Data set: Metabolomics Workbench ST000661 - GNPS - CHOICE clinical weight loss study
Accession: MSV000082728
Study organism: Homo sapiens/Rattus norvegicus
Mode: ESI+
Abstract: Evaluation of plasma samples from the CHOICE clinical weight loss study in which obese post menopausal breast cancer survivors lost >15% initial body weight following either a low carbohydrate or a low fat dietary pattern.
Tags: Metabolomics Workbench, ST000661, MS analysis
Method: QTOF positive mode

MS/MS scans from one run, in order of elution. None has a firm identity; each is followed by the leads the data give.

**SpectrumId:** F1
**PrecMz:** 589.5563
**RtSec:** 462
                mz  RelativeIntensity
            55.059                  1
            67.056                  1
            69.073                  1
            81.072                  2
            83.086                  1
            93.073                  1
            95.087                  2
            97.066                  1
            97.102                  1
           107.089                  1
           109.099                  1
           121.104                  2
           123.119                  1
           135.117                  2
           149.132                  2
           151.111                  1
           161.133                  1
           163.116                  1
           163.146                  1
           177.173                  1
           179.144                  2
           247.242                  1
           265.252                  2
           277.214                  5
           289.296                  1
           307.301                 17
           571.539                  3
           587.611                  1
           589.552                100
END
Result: Formula candidates: C39H73O3+ 0.38. Fragments with one fitting formula: 149.132 C11H17+, 135.117 C10H15+, 97.102 C7H13+, 83.086 C6H11+.

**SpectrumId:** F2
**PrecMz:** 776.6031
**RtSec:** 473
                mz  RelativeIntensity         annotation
           263.239                  5         C18H31O+
           264.268                  6         C18H34N+
           337.274                  5        C21H37O3+
           477.321                 78        C28H45O6+
           479.335                 81        C28H47O6+
           502.358                  5
           503.368                 15
           520.400                  9       C31H54NO5+
           531.403                  4        C33H55O5+
           538.411                  8       C31H56NO6+
           551.505                  6        C35H67O4+
           577.515                  6
           601.519                100        C39H69O4+
           633.577                  6
           634.586                  5
           635.587                 39
           758.600                  6
           759.601                 30      C46H81NO7+•
END
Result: Ion formula probably C46H82NO8+. (p = 0.57)

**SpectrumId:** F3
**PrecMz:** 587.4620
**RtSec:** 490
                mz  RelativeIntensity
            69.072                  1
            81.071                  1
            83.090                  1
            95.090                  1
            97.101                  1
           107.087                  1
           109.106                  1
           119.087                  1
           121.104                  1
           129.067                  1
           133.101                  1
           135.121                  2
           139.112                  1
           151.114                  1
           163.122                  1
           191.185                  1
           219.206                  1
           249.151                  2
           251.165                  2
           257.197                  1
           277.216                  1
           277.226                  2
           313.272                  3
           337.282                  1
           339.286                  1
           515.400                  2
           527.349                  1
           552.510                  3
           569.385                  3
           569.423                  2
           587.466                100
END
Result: Fragments with one fitting formula: 139.112 C9H15O+, 133.101 C10H13+, 119.087 C9H11+, 97.101 C7H13+.

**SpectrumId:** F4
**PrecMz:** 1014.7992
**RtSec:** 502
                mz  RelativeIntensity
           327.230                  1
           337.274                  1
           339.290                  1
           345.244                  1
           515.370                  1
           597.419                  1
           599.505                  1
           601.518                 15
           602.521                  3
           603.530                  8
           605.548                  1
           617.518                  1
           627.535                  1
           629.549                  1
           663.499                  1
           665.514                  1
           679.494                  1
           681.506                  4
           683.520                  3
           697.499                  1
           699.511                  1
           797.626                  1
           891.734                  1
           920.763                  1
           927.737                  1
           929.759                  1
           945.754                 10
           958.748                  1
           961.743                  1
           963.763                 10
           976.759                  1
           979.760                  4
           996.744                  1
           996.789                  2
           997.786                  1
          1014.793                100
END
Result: Mass differences fit H2O to 996.789, H2O + NH3 to 979.760.

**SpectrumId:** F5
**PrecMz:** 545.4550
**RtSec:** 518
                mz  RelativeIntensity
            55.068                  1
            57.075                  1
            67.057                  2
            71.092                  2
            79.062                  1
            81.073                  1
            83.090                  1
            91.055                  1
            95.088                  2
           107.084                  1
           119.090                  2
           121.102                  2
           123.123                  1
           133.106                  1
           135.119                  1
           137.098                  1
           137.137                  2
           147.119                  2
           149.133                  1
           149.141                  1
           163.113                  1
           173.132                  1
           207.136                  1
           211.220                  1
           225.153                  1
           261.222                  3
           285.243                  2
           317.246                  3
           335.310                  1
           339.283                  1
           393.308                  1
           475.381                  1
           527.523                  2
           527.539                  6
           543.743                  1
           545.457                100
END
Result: Fragments with one fitting formula: 173.132 C13H17+, 149.141 C5H17N4O+, 149.133 C11H17+, 121.102 C9H13+, 91.055 C7H7+. Often a marker: 91.055 (benzyl or tropylium); isomers are possible.

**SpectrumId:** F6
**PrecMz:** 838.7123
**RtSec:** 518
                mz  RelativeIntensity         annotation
           261.222                  2         C18H29O+
           264.270                  5         C18H34N+
           277.217                  3        C18H29O2+
           292.302                  3
           453.360                  1        C27H49O5+
           479.374                  1        C29H51O5+
           491.373                  1
           493.385                  1
           509.457                 18        C32H61O4+
           533.419                  2
           539.394                  2        C31H55O7+
           545.450                  1
           545.471                  1
           547.436                  4
           559.472                  2
           561.452                  6
           573.501                  1
           575.467                  6
           577.516                  1        C37H69O4+
           587.501                  1
           589.484                  3
           597.480                  1
           603.517                  5
           604.535                  1
           646.648                  3       C43H84NO2+
           653.547                  2
           658.647                 15       C44H84NO2+
           660.662                  3       C44H86NO2+
           676.659                  6       C44H86NO3+
           769.673                  1
           785.659                  1
           787.685                  7
           803.677                  6        C50H91O7+
           820.700                  3       C50H94NO7+
           825.701                  2
           838.712                100        precursor
END
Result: A weak lead: HexCer 44:2;O2, C50H95NO8, [M+H]+. (p = 0.80)

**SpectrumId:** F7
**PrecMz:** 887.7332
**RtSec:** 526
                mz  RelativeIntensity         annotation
           151.113                  1         C10H15O+
           195.138                  1        C12H19O2+
           275.201                  1        C18H27O2+
           277.218                  1        C18H29O2+
           293.212                  4        C18H29O3+
           467.376                  2        C28H51O5+
           493.390                  3        C30H53O5+
           505.391                  2        C31H53O5+
           515.408                  1        C33H55O4+
           531.407                  3        C33H55O5+
           533.420                  1        C33H57O5+
           572.472                  1
           574.493                  1
           575.504                  2        C37H67O4+
           576.508                  1
           577.517                 21        C37H69O4+
           579.528                  1
           589.484                  3        C37H65O5+
           590.482                  2
           593.513                  2        C37H69O5+
           597.480                  1
           598.490                  2
           600.514                  3       C39H68O4+•
           605.476                 10        C37H65O6+
           606.482                  2
           607.488                  2
           613.485                  3        C39H65O5+
           630.483                  3       C39H66O6+•
           631.491                 25        C39H67O6+
           747.623                  2
           787.644                  2        C49H87O7+
           852.713                 19
           869.718                 13
           870.727                  1
           875.716                  4
           887.734                100        precursor
END
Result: Ion formula probably C55H99O8+. Another ion of the same compound would help confirm this. (p = 0.68)

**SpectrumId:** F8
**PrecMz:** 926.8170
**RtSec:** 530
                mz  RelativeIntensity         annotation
           275.201                 10        C18H27O2+
           293.211                  5        C18H29O3+
           337.274                  7        C21H37O3+
           515.374                  6        C32H51O5+
           599.502                 73        C39H67O4+
           611.466                 30
           629.477                100        C39H65O6+
           795.612                 21
           891.706                 52
           908.728                  6
           909.715                 27
END
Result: Ion C59H108NO6+, likely [M+NH4]+ of C59H104O6; structure open. Class: Glycerolipids. (p = 0.96)

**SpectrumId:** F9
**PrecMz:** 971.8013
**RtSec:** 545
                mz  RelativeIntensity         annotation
            59.065                  8
           799.641                 17        C50H87O7+
           811.643                100        C51H87O7+
           825.659                 29        C52H89O7+
           859.662                 21
END
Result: Ion formula probably C59H107N2O8+. Another ion of the same compound would help confirm this. (p = 0.67)

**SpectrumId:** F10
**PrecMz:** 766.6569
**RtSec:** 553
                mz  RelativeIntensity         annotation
           467.373                 43        C28H51O5+
           468.374                  7
           493.387                 80        C30H53O5+
           577.516                 47        C37H69O4+
           625.522                  5
           766.656                100        precursor
END
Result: Ion formula probably C46H88NO7+.

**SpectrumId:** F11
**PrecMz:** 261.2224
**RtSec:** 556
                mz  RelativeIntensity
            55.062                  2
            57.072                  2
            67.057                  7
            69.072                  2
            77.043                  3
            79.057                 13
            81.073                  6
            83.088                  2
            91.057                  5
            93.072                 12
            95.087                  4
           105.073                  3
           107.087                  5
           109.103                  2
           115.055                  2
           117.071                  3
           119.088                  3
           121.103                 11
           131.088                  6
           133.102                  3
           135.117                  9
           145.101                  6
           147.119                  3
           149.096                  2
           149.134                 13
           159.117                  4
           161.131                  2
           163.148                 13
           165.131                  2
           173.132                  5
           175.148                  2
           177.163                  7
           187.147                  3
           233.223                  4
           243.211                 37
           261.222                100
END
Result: Fragments with one fitting formula: 163.148 C12H19+, 159.117 C12H15+, 145.101 C11H13+, 135.117 C10H15+, 133.102 C10H13+, 117.071 C9H9+.

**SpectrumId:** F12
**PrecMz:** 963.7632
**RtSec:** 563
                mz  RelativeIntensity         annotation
           603.530                  1      C37H72NaO4+
           615.498                  1
           616.498                  1
           618.519                  1
           629.547                  1      C39H74NaO4+
           641.508                  1
           666.516                  1
           681.501                  1
           710.543                  1
           793.628                  2
           794.637                  3     C49H87NaO6+•
           804.677                  1
           811.641                  1      C49H88NaO7+
           823.643                  2
           833.622                  1
           835.636                  1
           845.663                  1      C53H90NaO6+
           861.650                  1
           874.662                  1
           875.672                 12      C54H92NaO7+
           912.796                  1
           928.807                  1
           945.750                 14     C59H102NaO7+
           946.755                  4
           963.762                100        precursor
END
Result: Ion formula probably C59H104NaO8+.

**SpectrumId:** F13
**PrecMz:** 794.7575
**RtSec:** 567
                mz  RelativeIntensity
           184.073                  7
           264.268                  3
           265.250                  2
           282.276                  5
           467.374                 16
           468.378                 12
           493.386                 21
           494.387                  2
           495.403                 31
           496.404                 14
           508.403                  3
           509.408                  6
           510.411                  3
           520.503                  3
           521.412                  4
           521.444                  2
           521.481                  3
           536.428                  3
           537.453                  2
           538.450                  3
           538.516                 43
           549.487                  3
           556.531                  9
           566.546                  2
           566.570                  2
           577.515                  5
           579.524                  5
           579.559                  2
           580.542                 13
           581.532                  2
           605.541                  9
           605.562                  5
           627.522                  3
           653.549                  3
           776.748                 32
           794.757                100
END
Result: Ion C50H100NO5+, likely [M+H]+ of C50H99NO5; structure open.

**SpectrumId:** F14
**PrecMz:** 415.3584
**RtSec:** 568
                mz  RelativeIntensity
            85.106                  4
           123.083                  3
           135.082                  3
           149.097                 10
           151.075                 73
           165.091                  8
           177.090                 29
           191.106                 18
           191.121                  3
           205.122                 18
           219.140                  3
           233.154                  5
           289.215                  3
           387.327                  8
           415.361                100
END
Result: Mass differences fit C2H4 to 387.327. Fragments with one fitting formula: 149.097 C10H13O+.

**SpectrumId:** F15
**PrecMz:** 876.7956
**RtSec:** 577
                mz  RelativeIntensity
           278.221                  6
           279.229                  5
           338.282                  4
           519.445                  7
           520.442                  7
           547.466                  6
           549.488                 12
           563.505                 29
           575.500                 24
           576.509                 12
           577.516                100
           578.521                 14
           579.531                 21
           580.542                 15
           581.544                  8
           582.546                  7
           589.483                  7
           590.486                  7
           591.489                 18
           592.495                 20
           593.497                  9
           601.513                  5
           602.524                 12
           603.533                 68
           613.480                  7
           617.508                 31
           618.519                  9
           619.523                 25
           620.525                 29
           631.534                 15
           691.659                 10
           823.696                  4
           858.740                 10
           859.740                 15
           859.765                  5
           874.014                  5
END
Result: Ion formula probably C55H106NO6+. A better scan would help confirm this.

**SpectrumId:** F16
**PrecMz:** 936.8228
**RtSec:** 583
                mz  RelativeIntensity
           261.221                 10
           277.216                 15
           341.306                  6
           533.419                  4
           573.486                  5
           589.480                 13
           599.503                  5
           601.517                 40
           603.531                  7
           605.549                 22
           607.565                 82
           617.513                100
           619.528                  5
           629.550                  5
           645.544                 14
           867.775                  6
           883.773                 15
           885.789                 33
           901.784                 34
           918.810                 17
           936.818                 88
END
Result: Ion formula probably C57H110NO8+.
